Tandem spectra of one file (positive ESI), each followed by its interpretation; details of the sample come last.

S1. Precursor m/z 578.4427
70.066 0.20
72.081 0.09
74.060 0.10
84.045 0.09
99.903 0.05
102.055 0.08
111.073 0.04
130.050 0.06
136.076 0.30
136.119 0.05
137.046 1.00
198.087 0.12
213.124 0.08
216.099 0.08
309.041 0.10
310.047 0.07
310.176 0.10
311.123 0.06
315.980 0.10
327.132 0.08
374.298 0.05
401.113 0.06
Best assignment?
Small ions: 137.046 C5H5N4O+, 136.076 C8H10NO+, 84.045 C4H6NO+, 74.060 C3H8NO+, 70.066 C4H8N+. Often a marker: 136.076 (tyrosine immonium), 70.066 (proline immonium); isomers are possible. No formula scored well. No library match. Retention 0.4 min.

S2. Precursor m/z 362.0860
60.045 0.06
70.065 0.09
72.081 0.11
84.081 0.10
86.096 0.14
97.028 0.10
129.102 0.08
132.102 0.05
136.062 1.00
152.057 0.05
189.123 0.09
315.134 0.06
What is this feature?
Peaks explained: 136.062 C5H6N5+, 97.028 C5H5O2+, 86.096 C5H12N+, 84.081 C5H10N+, 72.081 C4H10N+, 70.065 C4H8N+. Ion C11H17N5O7P+, likely [M+H]+ of C11H16N5O7P; structure open. Retention 0.4 min.
Possible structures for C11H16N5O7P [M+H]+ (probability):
- COP(=O)(O)OCC1OC(n2cnc3c(N)ncnc32)C(O)C1O 0.30
- 2'-O-methyladenosine 5'-monophosphate, COC1C(O)C(COP(=O)(O)O)OC1n1cnc2c(N)ncnc21 0.06
- other 0.64

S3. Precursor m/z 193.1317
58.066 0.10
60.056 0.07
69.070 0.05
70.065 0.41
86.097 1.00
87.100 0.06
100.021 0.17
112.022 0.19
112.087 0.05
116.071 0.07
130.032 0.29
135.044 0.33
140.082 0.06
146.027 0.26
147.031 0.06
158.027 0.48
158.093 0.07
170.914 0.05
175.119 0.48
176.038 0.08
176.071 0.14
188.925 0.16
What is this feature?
Small ions: 116.071 C5H10NO2+, 86.097 C5H12N+, 70.065 C4H8N+, 69.070 C5H9+, 58.066 C3H8N+. Often a marker: 86.097 (leucine or isoleucine immonium), 70.065 (proline immonium); isomers are possible. No formula scored well. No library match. Retention 0.4 min.

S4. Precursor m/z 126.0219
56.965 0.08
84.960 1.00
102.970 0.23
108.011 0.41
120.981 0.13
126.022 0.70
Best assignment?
Losses from the precursor: H2O to 108.011. Taurine, NCCS(=O)(=O)O; C2H7NO3S, [M+H]+. No standard was run. Much of the strong signal is not assigned to this ion. Retention 0.4 min.

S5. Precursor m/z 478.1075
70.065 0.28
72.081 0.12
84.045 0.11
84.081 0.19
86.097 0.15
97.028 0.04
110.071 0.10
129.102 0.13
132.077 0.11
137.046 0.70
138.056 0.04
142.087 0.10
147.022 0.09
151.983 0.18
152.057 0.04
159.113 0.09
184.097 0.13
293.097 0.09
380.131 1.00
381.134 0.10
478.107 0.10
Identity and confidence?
Losses from the precursor: H3PO4 to 380.131. Small ions: 137.046 C5H5N4O+, 129.102 C6H13N2O+, 86.097 C5H12N+, 84.081 C5H10N+, 70.065 C4H8N+. Often a marker: 84.081 (lysine or pipecolate immonium), 70.065 (proline immonium); isomers are possible. No formula scored well. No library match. Retention 0.4 min.

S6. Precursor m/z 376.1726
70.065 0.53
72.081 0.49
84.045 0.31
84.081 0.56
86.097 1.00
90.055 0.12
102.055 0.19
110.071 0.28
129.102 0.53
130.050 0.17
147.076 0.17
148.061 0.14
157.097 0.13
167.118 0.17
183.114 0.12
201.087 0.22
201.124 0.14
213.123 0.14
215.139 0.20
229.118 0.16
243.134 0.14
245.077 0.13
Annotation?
Tentatively Leu-Asp-Glu, CC(C)CC(N)C(=O)NC(CC(=O)O)C(=O)NC(CCC(=O)O)C(=O)O or a related isomer (C15H25N3O8, [M+H]+). Class: Polypeptides. Retention 0.4 min.
Possible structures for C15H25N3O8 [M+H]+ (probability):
- Leu-Asp-Glu, CC(C)CC(N)C(=O)NC(CC(=O)O)C(=O)NC(CCC(=O)O)C(=O)O 0.08
- Leu-Glu-Asp, CC(C)CC(N)C(=O)NC(CCC(=O)O)C(=O)NC(CC(=O)O)C(=O)O 0.08
- other 0.84

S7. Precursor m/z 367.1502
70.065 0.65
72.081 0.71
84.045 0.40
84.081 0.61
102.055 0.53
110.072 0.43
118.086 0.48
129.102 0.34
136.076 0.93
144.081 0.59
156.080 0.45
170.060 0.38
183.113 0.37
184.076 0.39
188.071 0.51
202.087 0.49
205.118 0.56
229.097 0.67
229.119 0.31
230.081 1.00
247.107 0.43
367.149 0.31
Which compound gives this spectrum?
Candidate ion formulas, none certain: C17H23N2O7+ (91% of fragment height). Assuming C17H23N2O7+: assigned ions: 230.081 C13H12NO3+, 136.076 C8H10NO+. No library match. Retention 0.5 min.

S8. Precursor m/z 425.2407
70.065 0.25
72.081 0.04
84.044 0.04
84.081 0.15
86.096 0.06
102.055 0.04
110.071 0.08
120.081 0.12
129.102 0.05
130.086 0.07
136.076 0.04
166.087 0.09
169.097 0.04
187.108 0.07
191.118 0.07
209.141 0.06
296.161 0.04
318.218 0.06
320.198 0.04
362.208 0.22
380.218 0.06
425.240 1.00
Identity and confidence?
Small ions: 166.087 C9H12NO2+, 120.081 C8H10N+, 110.071 C5H8N3+, 84.081 C5H10N+, 70.065 C4H8N+. Often a marker: 120.081 (phenylalanine immonium), 110.071 (histidine immonium), 84.081 (lysine or pipecolate immonium); isomers are possible. No formula scored well. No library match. Retention 0.5 min.

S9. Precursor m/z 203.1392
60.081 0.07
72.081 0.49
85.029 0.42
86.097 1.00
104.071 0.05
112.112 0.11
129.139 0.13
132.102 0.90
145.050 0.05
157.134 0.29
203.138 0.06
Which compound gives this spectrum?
Losses from the precursor: CH2O2 to 157.134, C2H2O3 to 129.139. Tentatively Ala-Leu, CC(C)CC(NC(=O)C(C)N)C(=O)O or a related isomer (C9H18N2O3, [M+H]+). Class: Carboxylic acids and derivatives. Retention 0.5 min.
Possible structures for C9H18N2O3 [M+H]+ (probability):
- Ala-Leu, CC(C)CC(NC(=O)C(C)N)C(=O)O 0.62
- Ala-Ile, CCC(C)C(NC(=O)C(C)N)C(=O)O 0.05
- other 0.33

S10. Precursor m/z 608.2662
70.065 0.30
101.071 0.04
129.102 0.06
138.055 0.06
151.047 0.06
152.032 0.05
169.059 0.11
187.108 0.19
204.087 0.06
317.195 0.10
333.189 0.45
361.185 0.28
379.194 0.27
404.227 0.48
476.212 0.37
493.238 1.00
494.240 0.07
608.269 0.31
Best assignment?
Ion C24H39N7NaO10+, likely [M+Na]+ of C24H39N7O10; structure open. Retention 0.5 min.

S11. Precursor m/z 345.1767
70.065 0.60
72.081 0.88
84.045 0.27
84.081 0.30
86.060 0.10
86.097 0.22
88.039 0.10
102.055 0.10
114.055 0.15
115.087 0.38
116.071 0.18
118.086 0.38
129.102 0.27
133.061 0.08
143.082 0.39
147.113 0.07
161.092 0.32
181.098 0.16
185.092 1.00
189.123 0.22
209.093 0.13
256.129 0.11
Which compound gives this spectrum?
Tentatively CC(=O)NC(C)C(=O)NC(C)C(=O)NC(C)C(=O)NC(C)C(=O)O or a related isomer (C14H24N4O6, [M+H]+). Retention 0.5 min.
Possible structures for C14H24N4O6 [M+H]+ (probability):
- CC(=O)NC(C)C(=O)NC(C)C(=O)NC(C)C(=O)NC(C)C(=O)O 0.63
- other 0.37

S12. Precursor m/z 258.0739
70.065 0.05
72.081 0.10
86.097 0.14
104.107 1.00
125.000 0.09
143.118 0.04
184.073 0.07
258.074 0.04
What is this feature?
Tentative composition C12H13NNaO4+. This ion alone may not settle the call. Much of the strong signal is not assigned to this ion. Retention 0.5 min.

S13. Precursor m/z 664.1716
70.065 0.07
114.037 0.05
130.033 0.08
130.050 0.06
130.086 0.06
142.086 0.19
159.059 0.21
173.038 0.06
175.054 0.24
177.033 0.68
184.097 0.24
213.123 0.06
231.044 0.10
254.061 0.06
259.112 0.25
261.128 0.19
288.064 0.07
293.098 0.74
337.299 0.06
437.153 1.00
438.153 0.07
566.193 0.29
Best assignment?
Small ions: 142.086 C7H12NO2+, 130.086 C6H12NO2+, 130.050 C5H8NO3+, 70.065 C4H8N+. No formula scored well. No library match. Retention 0.5 min.

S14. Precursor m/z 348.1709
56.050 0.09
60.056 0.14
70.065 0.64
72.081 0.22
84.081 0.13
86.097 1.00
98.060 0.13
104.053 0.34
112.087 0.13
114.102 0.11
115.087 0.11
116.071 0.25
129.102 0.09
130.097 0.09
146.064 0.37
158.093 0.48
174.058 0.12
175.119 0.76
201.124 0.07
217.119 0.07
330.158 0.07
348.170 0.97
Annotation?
Peaks explained: 175.119 C6H15N4O2+, 158.093 C6H12N3O2+, 146.064 C6H12NOS+, 104.053 C4H10NS+, 86.097 C5H12N+, 70.065 C4H8N+. Tentative composition C13H26N5O4S+. Retention 0.6 min.

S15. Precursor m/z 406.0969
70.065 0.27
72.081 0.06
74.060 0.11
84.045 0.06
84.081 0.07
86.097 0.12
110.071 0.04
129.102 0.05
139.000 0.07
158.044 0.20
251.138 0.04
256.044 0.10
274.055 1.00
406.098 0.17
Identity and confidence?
Losses from the precursor: C5H8O4 to 274.055. [M+Na]+ of C14H17N5O8, probably S-N6-succinyladenosine, O=C(O)CC(Nc1ncnc2c1ncn2C1OC(CO)C(O)C1O)C(=O)O. Class: Purine nucleosides. Retention 0.6 min.
Possible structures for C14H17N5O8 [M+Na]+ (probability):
- S-N6-succinyladenosine, O=C(O)CC(Nc1ncnc2c1ncn2C1OC(CO)C(O)C1O)C(=O)O 0.80
- other 0.20
